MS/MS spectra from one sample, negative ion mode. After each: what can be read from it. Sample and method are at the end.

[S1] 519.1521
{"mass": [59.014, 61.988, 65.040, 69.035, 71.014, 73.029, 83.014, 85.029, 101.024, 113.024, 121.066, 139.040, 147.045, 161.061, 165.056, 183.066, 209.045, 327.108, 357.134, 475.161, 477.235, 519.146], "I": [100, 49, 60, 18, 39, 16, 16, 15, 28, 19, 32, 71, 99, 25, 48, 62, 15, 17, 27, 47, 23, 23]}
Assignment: Formula candidates: C25H27O12-, score 0.59. Under C25H27O12-: peaks explained: 475.161 C24H27O10-, 357.134 C20H21O6-, 209.045 C10H9O5-, 183.066 C9H11O4-, 165.056 C9H9O3-, 161.061 C10H9O2-, 147.045 C9H7O2-, 139.040 C7H7O3-, 121.066 C8H9O-, 113.024 C5H5O3-, 101.024 C4H5O3-, 85.029 C4H5O2-, 83.014 C4H3O2-, 73.029 C3H5O2-, 71.014 C3H3O2-, 69.035 C4H5O-, 65.040 C5H5-, 59.014 C2H3O2-. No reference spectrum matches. Collision energy 27.5.

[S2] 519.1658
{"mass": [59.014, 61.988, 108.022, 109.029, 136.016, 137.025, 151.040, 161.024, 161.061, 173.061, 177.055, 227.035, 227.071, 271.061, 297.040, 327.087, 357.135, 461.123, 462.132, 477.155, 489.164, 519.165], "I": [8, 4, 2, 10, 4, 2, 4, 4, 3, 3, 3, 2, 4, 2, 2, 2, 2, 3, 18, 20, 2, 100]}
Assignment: Losses from the precursor: C2H2O to 477.155. Low-mass fragments fit 151.040 C8H7O3-, 109.029 C6H5O2-, 59.014 C2H3O2-. Formula: undetermined. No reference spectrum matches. Collision energy 27.5.

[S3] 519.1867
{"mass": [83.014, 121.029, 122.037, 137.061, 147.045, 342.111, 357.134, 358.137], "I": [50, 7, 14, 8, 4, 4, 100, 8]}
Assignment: The ion is C26H31O11-. Collision energy 27.5.

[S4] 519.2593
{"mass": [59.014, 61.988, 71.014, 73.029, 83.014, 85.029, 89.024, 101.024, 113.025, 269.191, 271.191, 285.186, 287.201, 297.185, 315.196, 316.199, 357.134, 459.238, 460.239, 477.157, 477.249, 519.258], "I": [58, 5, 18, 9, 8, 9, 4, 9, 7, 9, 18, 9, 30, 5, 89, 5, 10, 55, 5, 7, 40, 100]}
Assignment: The ion is C28H39O9-. (p = 0.94). Collision energy 27.5.
Peaks:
59.014 = C2H3O2-
71.014 = C3H3O2-
73.029 = C3H5O2-
83.014 = C4H3O2-
85.029 = C4H5O2-
89.024 = C3H5O3-
101.024 = C4H5O3-
113.025 = C5H5O3-
269.191 = C19H25O-
271.191 = C15H27O4-
285.186 = C19H25O2-
287.201 = C19H27O2-
357.134 = C20H21O6-
477.249 = C26H37O8-
519.258 = C28H39O9- precursor

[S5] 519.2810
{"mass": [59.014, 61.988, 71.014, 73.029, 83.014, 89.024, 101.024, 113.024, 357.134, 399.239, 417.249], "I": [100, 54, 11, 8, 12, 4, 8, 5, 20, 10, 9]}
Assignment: Tentative composition C25H43O11-. (p = 0.84). Collision energy 27.5.
Peaks:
59.014 = C2H3O2-
71.014 = C3H3O2-
73.029 = C3H5O2-
83.014 = C4H3O2-
89.024 = C3H5O3-
101.024 = C4H5O3-
113.024 = C5H5O3-
399.239 = C21H35O7-

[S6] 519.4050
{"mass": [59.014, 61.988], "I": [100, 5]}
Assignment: Low-mass fragments fit 59.014 C2H3O2-. Formula candidates: C32H55O5-, score 0.67. Top candidate: [M-H]- of C32H56O5. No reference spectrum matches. Collision energy 27.5.

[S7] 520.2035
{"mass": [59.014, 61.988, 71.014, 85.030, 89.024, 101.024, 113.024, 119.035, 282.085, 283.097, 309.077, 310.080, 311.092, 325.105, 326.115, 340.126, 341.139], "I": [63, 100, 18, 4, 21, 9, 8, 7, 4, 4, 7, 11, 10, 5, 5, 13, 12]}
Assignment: Low-mass fragments fit 119.035 C4H7O4-, 113.024 C5H5O3-, 101.024 C4H5O3-, 89.024 C3H5O3-, 71.014 C3H3O2-, 59.014 C2H3O2-. Possible markers: 89.024 (lactate). Formula: undetermined. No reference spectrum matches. Collision energy 27.5.

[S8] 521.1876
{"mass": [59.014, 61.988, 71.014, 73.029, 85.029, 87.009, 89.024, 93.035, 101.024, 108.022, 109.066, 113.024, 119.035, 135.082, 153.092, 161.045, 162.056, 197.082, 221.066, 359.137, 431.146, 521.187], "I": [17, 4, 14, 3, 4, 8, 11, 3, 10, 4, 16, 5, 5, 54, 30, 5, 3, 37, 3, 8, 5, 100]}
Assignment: Tentatively CC1CCC2C(C(=O)O)=COC(OC3OC(COC4OC(CO)C(O)C(O)C4O)C(O)C(O)C3O)C12 or a related isomer (C22H34O14, [M-H]-). (p = 0.51). Collision energy 27.5.
Peaks:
59.014 = C2H3O2-
71.014 = C3H3O2-
73.029 = C3H5O2-
85.029 = C4H5O2-
87.009 = C3H3O3-
89.024 = C3H5O3-
93.035 = C6H5O-
101.024 = C4H5O3-
109.066 = C7H9O-
113.024 = C5H5O3-
119.035 = C4H7O4-
135.082 = C9H11O-
153.092 = C9H13O2-
161.045 = C6H9O5-
197.082 = C10H13O4-
221.066 = C8H13O7-
521.187 = C22H33O14- precursor

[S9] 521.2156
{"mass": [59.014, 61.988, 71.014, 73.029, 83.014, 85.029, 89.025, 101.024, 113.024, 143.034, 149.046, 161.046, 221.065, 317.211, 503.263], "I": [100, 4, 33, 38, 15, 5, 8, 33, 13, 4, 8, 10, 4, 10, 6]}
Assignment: Tentative composition C24H38ClO10-. (p = 0.51). Collision energy 27.5.
Peaks:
59.014 = C2H3O2-
71.014 = C3H3O2-
73.029 = C3H5O2-
83.014 = C4H3O2-
85.029 = C4H5O2-
89.025 = C3H5O3-
101.024 = C4H5O3-
113.024 = C5H5O3-
149.046 = C5H9O5-
161.046 = C6H9O5-

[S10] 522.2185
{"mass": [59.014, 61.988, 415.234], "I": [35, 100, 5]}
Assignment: Formula candidates: C22H36NO13-, score 0.70. Under C22H36NO13-: assigned ions: 415.234 C21H35O8-, 59.014 C2H3O2-. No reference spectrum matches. Collision energy 27.5.

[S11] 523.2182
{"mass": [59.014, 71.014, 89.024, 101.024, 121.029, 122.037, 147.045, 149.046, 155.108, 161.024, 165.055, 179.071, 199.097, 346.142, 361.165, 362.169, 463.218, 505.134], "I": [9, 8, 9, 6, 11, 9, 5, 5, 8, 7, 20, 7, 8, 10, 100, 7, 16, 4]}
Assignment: The ion is C26H35O11-. Collision energy 27.5.

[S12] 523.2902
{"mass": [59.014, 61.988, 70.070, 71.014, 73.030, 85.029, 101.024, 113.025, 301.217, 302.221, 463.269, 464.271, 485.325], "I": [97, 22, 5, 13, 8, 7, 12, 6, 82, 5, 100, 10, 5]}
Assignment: Tentative composition C28H43O9-. Collision energy 27.5.

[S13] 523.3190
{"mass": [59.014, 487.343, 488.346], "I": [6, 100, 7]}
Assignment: Losses from the precursor: HCl to 487.343. Low-mass fragments fit 59.014 C2H3O2-. Formula: undetermined. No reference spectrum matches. Collision energy 27.5.

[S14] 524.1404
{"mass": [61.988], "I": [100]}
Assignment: Formula: undetermined. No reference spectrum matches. Collision energy 27.5.

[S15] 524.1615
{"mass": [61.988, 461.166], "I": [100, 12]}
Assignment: Formula candidates: C20H30NO15-, score 0.76. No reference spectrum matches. Collision energy 27.5.

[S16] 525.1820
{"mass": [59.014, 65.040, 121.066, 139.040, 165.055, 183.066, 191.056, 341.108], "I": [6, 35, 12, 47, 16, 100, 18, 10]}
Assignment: Tentative composition C21H33O15-. Likely class: Prenol lipids. (p = 0.79). Collision energy 27.5.
Chance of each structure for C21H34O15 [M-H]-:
0.17 Stachyoside A, CC1(O)CC(O)C2(O)C=COC(OC3OC(COC4OC(CO)C(O)C(O)C4O)C(O)C(O)C3O)C12
0.83 something else
Peaks:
59.014 = C2H3O2-
65.040 = C5H5-
121.066 = C8H9O-
139.040 = C7H7O3-
165.055 = C9H9O3-
183.066 = C9H11O4-
191.056 = C7H11O6-

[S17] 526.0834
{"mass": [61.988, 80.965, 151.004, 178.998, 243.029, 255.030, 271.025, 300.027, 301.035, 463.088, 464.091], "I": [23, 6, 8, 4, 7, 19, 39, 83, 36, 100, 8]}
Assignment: Formula: undetermined. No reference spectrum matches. Collision energy 27.5.

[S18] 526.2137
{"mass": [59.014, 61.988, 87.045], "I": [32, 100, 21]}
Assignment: Low-mass fragments fit 87.045 C4H7O2-, 59.014 C2H3O2-. Formula candidates: C25H38NO7P2-, score 0.40. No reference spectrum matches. Collision energy 27.5.

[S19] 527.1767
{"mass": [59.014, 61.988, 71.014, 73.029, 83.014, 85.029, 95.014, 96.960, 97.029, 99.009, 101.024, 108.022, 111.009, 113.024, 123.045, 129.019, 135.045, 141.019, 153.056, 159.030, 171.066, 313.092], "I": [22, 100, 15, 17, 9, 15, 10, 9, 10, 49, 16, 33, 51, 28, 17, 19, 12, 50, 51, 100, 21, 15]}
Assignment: Tentative composition C24H31O13-. (p = 0.59). Collision energy 27.5.
Peaks:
59.014 = C2H3O2-
71.014 = C3H3O2-
73.029 = C3H5O2-
83.014 = C4H3O2-
85.029 = C4H5O2-
95.014 = C5H3O2-
97.029 = C5H5O2-
99.009 = C4H3O3-
101.024 = C4H5O3-
108.022 = C6H4O2-•
111.009 = C5H3O3-
113.024 = C5H5O3-
123.045 = C7H7O2-
129.019 = C5H5O4-
135.045 = C8H7O2-
141.019 = C6H5O4-
153.056 = C8H9O3-
159.030 = C6H7O5-
171.066 = C8H11O4-

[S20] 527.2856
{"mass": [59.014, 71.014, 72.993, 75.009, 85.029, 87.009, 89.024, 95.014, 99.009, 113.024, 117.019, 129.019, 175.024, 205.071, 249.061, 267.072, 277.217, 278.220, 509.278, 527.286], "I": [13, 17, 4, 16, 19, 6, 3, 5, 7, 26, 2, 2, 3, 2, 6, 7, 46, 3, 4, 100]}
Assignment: Ion C27H43O10-, likely [M-H]- of C27H44O10; structure open. (p = 0.99). Collision energy 27.5.
Chance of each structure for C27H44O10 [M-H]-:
0.15 CCC=CCC=CCC=CCCCCCCCC(=O)OCC(O)COC1OC(C(=O)O)C(O)C(O)C1O (in silico)
0.03 CCC=CCC=CCC=CCCCCCCCC(=O)OCC(CO)OC1OC(C(=O)O)C(O)C(O)C1O (in silico)
0.82 something else
Peaks:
59.014 = C2H3O2-
71.014 = C3H3O2-
72.993 = C2HO3-
75.009 = C2H3O3-
85.029 = C4H5O2-
87.009 = C3H3O3-
89.024 = C3H5O3-
95.014 = C5H3O2-
99.009 = C4H3O3-
113.024 = C5H5O3-
117.019 = C4H5O4-
129.019 = C5H5O4-
175.024 = C6H7O6-
249.061 = C9H13O8-
267.072 = C9H15O9-
509.278 = C27H41O9-
527.286 = C27H43O10- precursor

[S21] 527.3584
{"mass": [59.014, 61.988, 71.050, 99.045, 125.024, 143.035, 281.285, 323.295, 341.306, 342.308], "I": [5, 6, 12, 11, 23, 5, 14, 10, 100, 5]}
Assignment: Ion C29H51O8-, likely [M-H]- of C29H52O8; structure open. Collision energy 27.5.

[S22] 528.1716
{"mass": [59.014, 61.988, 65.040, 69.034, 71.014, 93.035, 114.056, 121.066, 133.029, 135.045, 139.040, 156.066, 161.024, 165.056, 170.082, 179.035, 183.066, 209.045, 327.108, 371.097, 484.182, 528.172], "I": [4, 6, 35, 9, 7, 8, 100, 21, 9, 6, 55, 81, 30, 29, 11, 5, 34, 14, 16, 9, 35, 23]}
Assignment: Losses from the precursor: CO2 to 484.182. Low-mass fragments fit 170.082 C8H12NO3-, 156.066 C7H10NO3-, 139.040 C7H7O3-, 121.066 C8H9O-, 114.056 C5H8NO2-, 93.035 C6H5O-, 71.014 C3H3O2-, 69.034 C4H5O-, 65.040 C5H5-. Formula: undetermined. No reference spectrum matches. Collision energy 27.5.

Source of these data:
Species named by the depositors: Forsythia viridissima
Instrument: Q Exactive
Data set: Reference metabolome of Forsythia viridissima, several tissues, redundant spectra removed
